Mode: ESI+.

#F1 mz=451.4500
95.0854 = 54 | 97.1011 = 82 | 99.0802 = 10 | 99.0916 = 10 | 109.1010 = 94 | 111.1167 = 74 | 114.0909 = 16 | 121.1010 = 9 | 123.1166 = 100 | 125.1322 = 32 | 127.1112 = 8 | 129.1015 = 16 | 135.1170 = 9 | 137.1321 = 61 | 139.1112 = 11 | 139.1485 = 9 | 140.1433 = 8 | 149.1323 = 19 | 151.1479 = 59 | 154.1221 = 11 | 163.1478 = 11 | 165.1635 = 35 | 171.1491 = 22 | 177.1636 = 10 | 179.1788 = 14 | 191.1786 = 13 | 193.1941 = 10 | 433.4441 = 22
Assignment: Fragments with one fitting formula: 165.1635 C12H21+, 163.1478 C12H19+, 151.1479 C11H19+, 149.1323 C11H17+, 140.1433 C9H18N+, 139.1485 C10H19+, 137.1321 C10H17+, 135.1170 C10H15+, 125.1322 C9H17+, 123.1166 C9H15+, 121.1010 C9H13+, 111.1167 C8H15+, 109.1010 C8H13+, 99.0916 C5H11N2+, 97.1011 C7H13+, 95.0854 C7H11+. RT 48.4 min.

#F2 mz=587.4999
91.0539 = 10 (C7H7+) | 93.0697 = 37 (C7H9+) | 95.0854 = 57 (C7H11+) | 97.0644 = 8 (C6H9O+) | 97.1011 = 11 (C7H13+) | 105.0697 = 6 (C8H9+) | 107.0853 = 31 (C8H11+) | 109.1010 = 43 (C8H13+) | 111.1167 = 7 (C8H15+) | 119.0851 = 10 (C9H11+) | 121.1008 = 33 (C9H13+) | 123.0801 = 16 (C8H11O+) | 123.1166 = 25 (C9H15+) | 131.0849 = 9 (C10H11+) | 135.1164 = 22 (C10H15+) | 137.1318 = 8 (C10H17+) | 145.1009 = 6 (C11H13+) | 149.1318 = 10 (C11H17+) | 159.1163 = 10 (C12H15+) | 191.1791 = 23 (C14H23+) | 239.2371 = 9 (C16H31O+) | 257.2265 = 10 (C19H29+) | 299.2572 = 15 (C18H35O3+) | 313.2730 = 100 (C19H37O3+) | 327.2875 = 12 (C20H39O3+) | 363.1718 = 9 | 367.2840 = 9 (C22H39O4+) | 587.4999 = 65 (precursor)
Assignment: Ion formula probably C38H67O4+. RT 47.9 min.

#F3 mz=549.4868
93.0698 = 10 (C7H9+) | 95.0854 = 76 (C7H11+) | 97.0647 = 12 (C6H9O+) | 97.1010 = 44 (C7H13+) | 107.0854 = 16 (C8H11+) | 109.1009 = 58 (C8H13+) | 111.0803 = 16 (C7H11O+) | 111.1166 = 18 (C8H15+) | 121.1008 = 59 (C9H13+) | 123.1166 = 42 (C9H15+) | 125.0955 = 5 (C8H13O+) | 125.1321 = 4 (C9H17+) | 135.1164 = 37 (C10H15+) | 137.1320 = 20 (C10H17+) | 140.1430 = 46 | 149.1319 = 15 (C11H17+) | 151.1477 = 10 (C11H19+) | 163.1475 = 7 (C12H19+) | 191.1793 = 7 (C14H23+) | 219.2101 = 15 (C16H27+) | 237.2208 = 10 (C16H29O+) | 239.2361 = 12 (C16H31O+) | 313.2733 = 14 (C19H37O3+) | 381.1589 = 12 | 437.2230 = 61 | 493.2462 = 60 | 493.3875 = 4 | 549.4859 = 100 (precursor)
Assignment: C35H65O4+; most likely C35H66O5 as [M+H-H2O]+. No structure assigned. RT 47.7 min.

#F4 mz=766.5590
91.0542 = 9 (C7H7+) | 93.0697 = 12 (C7H9+) | 95.0855 = 19 (C7H11+) | 100.1121 = 7 | 105.0697 = 8 (C8H9+) | 107.0855 = 11 (C8H11+) | 109.1010 = 13 (C8H13+) | 117.0692 = 7 (C9H9+) | 119.0853 = 16 (C9H11+) | 121.1007 = 15 (C9H13+) | 123.1164 = 9 (C9H15+) | 131.0854 = 9 (C10H11+) | 133.1006 = 9 (C10H13+) | 135.1164 = 12 (C10H15+) | 145.1006 = 7 (C11H13+) | 147.1167 = 9 (C11H15+) | 184.0730 = 100 (C5H15NO4P+) | 192.0032 = 11 | 201.1641 = 6 (C15H21+) | 245.2270 = 7 (C18H29+) | 246.0885 = 41 (C10H17NO4P+) | 292.2992 = 7 (C20H38N+) | 339.2896 = 28 (C21H39O3+) | 377.2675 = 31 (C23H37O4+) | 390.2733 = 7 | 460.3568 = 9 (C25H51NO4P+) | 526.3991 = 10 | 625.5182 = 31
Assignment: Ion formula probably C40H81NO10P+. A better scan would help confirm this. RT 48.4 min.

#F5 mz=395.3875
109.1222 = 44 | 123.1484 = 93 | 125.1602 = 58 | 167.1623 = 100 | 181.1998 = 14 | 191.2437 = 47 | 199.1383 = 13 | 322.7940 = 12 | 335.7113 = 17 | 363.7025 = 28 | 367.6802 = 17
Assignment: Composition C26H51O2+; not identified further. A better scan would help confirm this. Much of the strong signal is not assigned to this ion. RT 48.5 min.

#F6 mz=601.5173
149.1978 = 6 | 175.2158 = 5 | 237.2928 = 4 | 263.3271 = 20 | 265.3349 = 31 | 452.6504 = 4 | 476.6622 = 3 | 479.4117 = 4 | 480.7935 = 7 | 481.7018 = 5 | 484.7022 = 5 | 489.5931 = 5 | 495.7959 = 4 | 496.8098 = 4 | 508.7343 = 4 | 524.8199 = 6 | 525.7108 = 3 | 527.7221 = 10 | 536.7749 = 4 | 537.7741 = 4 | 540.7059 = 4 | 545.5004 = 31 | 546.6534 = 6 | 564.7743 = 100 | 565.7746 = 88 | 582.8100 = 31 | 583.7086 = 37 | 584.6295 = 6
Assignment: Reads as inorganic or metal-containing ion. RT 48.4 min.

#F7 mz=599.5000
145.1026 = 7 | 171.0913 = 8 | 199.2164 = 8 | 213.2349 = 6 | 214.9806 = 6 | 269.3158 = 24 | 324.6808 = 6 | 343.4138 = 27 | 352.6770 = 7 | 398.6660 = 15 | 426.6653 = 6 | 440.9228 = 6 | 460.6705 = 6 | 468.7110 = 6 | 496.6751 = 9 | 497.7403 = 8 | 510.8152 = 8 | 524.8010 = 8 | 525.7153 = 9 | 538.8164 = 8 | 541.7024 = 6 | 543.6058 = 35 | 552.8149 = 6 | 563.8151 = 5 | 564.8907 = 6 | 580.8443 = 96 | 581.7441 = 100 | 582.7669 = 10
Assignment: Reads as inorganic or metal-containing ion. RT 47.8 min.

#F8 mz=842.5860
96.0787 = 3 | 106.9023 = 3 | 184.0728 = 100 (C5H15NO4P+) | 200.2581 = 3 | 235.9653 = 4 | 244.2126 = 3 | 252.2649 = 4 | 264.2675 = 39 (C18H34N+) | 282.2768 = 5 (C18H36NO+) | 284.8983 = 3 | 339.2892 = 5 (C21H39O3+) | 349.2800 = 3 | 370.0128 = 3 | 396.4722 = 3 | 463.2188 = 6 | 464.2209 = 8 | 486.2068 = 5 | 507.7547 = 4 | 509.7085 = 3 | 657.5881 = 5 | 746.6007 = 3 | 789.4193 = 3
Assignment: Ion formula probably C46H85NO10P+. A better scan would help confirm this. RT 47.5 min.

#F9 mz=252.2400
98.0962 = 5 (C6H12N+) | 99.0918 = 1 | 113.1070 = 2 | 126.1277 = 1 | 138.1274 = 9 (C9H16N+) | 140.1431 = 100 (C9H18N+) | 153.1383 = 52 (C9H17N2+) | 155.1540 = 6 (C9H19N2+) | 180.1743 = 20 (C12H22N+) | 195.1851 = 16 (C12H23N2+) | 235.2161 = 1 | 252.2434 = 44 (precursor)
Assignment: C15H30N3+; most likely C15H29N3 as [M+H]+. No structure assigned. RT 48.3 min.

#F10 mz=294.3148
93.0697 = 1 (C7H9+) | 95.0854 = 2 (C7H11+) | 96.0806 = 1 (C6H10N+) | 107.0853 = 1 (C8H11+) | 109.1010 = 1 (C8H13+) | 110.0964 = 2 (C7H12N+) | 123.1167 = 1 | 124.1118 = 4 (C8H14N+) | 126.1272 = 1 (C8H16N+) | 135.1166 = 1 | 138.1274 = 6 (C9H16N+) | 140.1430 = 11 (C9H18N+) | 152.1430 = 6 (C10H18N+) | 154.1584 = 2 (C10H20N+) | 166.1587 = 6 (C11H20N+) | 168.1743 = 4 (C11H22N+) | 180.1742 = 6 (C12H22N+) | 182.1898 = 8 (C12H24N+) | 194.1899 = 3 (C13H24N+) | 195.1850 = 6 | 196.2055 = 4 (C13H26N+) | 208.2054 = 2 (C14H26N+) | 210.2212 = 2 (C14H28N+) | 222.2211 = 1 (C15H28N+) | 237.2319 = 3 | 264.2678 = 1 (C18H34N+) | 266.2837 = 22 (C18H36N+) | 294.3146 = 100 (precursor)
Assignment: C20H40N+; most likely C20H39N as [M+H]+. No structure assigned. RT 47.6 min.
Chance of each structure for C20H39N [M+H]+: 6-pentadecyl-2,3,4,5-tetrahydropyridine, CCCCCCCCCCCCCCCC1=NCCCC1, p=15% | 2-methyl-6-tetradecyl-2,3,4,5-tetrahydropyridine, CCCCCCCCCCCCCCC1=NC(C)CCC1, p=6% | none of these, p=79%

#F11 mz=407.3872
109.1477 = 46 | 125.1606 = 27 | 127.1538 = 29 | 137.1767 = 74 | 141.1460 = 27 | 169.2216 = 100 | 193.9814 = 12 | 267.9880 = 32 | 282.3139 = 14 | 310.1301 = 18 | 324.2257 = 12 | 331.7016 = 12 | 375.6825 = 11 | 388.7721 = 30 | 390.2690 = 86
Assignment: Composition C27H51O2+; not identified further. A better scan would help confirm this. Much of the strong signal is not assigned to this ion. RT 48.3 min.

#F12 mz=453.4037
94.0650 = 17 (C6H8N+) | 96.0806 = 16 (C6H10N+) | 97.0759 = 3 | 98.0963 = 2 | 109.0759 = 6 (C6H9N2+) | 110.0960 = 3 | 111.0914 = 11 (C6H11N2+) | 112.0755 = 6 (C6H10NO+) | 113.0707 = 10 (C5H9N2O+) | 114.0911 = 13 (C6H12NO+) | 122.0962 = 5 (C8H12N+) | 123.1040 = 6 | 124.1117 = 5 (C8H14N+) | 127.1227 = 6 (C7H15N2+) | 134.0958 = 3 | 136.0988 = 4 | 136.1117 = 9 (C9H14N+) | 137.1070 = 30 (C8H13N2+) | 138.0909 = 6 (C8H12NO+) | 151.1226 = 22 (C9H15N2+) | 152.1302 = 7 | 153.1381 = 13 (C9H17N2+) | 154.1222 = 37 (C9H16NO+) | 155.1175 = 29 (C8H15N2O+) | 169.1331 = 100 (C9H17N2O+) | 170.1411 = 4 | 187.1438 = 3 | 340.3191 = 3
Assignment: C27H53N2O3+; most likely C27H52N2O3 as [M+H]+. No structure assigned. RT 48.2 min.

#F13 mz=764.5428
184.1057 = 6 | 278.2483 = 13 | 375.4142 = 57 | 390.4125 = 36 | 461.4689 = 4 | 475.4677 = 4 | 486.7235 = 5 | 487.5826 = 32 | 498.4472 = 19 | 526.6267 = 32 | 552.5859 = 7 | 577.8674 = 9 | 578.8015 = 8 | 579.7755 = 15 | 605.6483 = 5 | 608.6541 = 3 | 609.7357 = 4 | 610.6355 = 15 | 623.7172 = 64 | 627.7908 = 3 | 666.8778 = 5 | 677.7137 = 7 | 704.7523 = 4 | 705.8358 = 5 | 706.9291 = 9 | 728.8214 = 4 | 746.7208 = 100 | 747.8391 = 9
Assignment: Ion formula probably C40H79NO10P+. Much of the strong signal is not assigned to this ion. RT 47.5 min.

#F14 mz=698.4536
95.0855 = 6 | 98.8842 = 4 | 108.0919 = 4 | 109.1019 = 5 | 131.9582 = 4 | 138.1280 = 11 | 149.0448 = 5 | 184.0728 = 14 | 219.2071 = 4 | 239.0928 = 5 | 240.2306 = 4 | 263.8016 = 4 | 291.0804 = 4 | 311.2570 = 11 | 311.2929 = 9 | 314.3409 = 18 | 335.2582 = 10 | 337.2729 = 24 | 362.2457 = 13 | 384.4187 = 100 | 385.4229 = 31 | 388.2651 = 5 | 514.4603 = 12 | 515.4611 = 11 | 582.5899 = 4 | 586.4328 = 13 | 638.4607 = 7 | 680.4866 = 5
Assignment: Fragments with one fitting formula: 138.1280 C9H16N+, 109.1019 C8H13+, 95.0855 C7H11+. RT 48.6 min.

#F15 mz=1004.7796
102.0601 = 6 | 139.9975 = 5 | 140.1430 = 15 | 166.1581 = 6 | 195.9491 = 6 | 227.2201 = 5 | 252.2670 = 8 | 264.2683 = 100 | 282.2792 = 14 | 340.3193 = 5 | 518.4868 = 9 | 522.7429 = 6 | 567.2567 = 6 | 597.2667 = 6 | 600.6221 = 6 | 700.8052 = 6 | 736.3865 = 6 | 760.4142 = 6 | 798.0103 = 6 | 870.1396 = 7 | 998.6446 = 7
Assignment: Fragments with one fitting formula: 166.1581 C11H20N+, 140.1430 C9H18N+. RT 48.3 min.

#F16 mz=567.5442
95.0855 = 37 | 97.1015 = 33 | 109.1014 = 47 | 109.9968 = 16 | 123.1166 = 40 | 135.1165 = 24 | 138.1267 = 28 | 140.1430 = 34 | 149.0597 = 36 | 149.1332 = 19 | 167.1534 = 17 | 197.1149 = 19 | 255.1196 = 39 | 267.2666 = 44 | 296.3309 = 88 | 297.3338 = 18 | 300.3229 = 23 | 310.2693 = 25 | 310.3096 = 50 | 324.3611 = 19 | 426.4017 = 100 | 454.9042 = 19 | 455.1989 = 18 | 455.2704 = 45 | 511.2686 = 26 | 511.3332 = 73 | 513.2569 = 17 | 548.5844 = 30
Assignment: Fragments with one fitting formula: 167.1534 C10H19N2+, 149.1332 C11H17+, 140.1430 C9H18N+, 138.1267 C9H16N+, 135.1165 C10H15+, 123.1166 C9H15+, 109.1014 C8H13+, 97.1015 C7H13+, 95.0855 C7H11+. RT 47.6 min.

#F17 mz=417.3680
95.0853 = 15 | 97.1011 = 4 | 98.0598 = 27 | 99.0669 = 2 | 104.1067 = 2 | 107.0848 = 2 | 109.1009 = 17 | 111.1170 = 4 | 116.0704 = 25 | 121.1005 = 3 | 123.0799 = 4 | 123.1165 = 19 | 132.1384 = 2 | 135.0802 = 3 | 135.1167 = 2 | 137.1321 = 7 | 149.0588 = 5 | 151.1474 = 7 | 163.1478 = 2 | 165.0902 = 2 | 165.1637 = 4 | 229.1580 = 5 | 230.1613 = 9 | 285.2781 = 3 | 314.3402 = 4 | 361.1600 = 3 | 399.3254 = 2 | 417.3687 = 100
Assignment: Fragments with one fitting formula: 165.1637 C12H21+, 163.1478 C12H19+, 151.1474 C11H19+, 137.1321 C10H17+, 135.1167 C10H15+, 132.1384 C7H18NO+, 123.1165 C9H15+, 121.1005 C9H13+, 116.0704 C5H10NO2+, 111.1170 C8H15+, 109.1009 C8H13+, 107.0848 C8H11+, 104.1067 C5H14NO+, 97.1011 C7H13+, 95.0853 C7H11+. Formula candidates: C23H49N2O4+ (97% of fragment height). RT 48.7 min.

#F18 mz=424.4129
95.0854 = 2 (C7H11+) | 97.1010 = 2 (C7H13+) | 98.0600 = 3 (C5H8NO+) | 99.0800 = 2 (C6H11O+) | 102.0915 = 2 (C5H12NO+) | 109.1013 = 3 (C8H13+) | 111.1169 = 2 (C8H15+) | 112.0757 = 2 (C6H10NO+) | 113.0599 = 3 (C6H9O2+) | 113.0831 = 2 | 123.1163 = 2 (C9H15+) | 125.0959 = 8 (C8H13O+) | 130.0864 = 1 (C6H12NO2+) | 139.1111 = 2 (C9H15O+) | 169.1332 = 2 | 171.1129 = 1 | 186.1352 = 2 | 268.2985 = 1 (C18H38N+) | 282.3143 = 2 (C19H40N+) | 310.3483 = 2 | 312.3618 = 10 (C21H46N+) | 367.1080 = 5 | 368.1119 = 25 | 382.4022 = 2 (C25H52NO+) | 394.4025 = 2 (C26H52NO+) | 396.4181 = 3 (C26H54NO+) | 406.4043 = 17 (C27H52NO+) | 424.4143 = 100 (precursor)
Assignment: Composition C27H54NO2+; not identified further. A better scan would help confirm this. RT 48.3 min.

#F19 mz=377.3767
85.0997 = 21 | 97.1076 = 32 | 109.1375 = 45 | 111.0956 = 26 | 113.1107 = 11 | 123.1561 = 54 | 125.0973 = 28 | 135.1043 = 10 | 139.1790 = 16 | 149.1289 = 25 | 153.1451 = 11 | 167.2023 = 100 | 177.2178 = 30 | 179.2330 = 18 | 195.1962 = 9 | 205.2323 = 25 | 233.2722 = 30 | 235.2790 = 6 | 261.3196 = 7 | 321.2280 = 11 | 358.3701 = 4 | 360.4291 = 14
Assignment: Ion formula probably C26H49O+. A better scan would help confirm this. Much of the strong signal is not assigned to this ion. RT 47.6 min.

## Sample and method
Organism or sample type: Homo sapiens
MS platform: LTQ Orbitrap Velos
Study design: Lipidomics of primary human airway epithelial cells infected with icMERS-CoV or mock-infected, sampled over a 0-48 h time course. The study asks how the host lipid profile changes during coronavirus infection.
Sample metadata: time: 12 h; material: primary human airway epithelial cells; method: lipidomics LC-MS/MS positive mode, HSS T3 column, LTQ Orbitrap Velos; treatment: mock infection
Study: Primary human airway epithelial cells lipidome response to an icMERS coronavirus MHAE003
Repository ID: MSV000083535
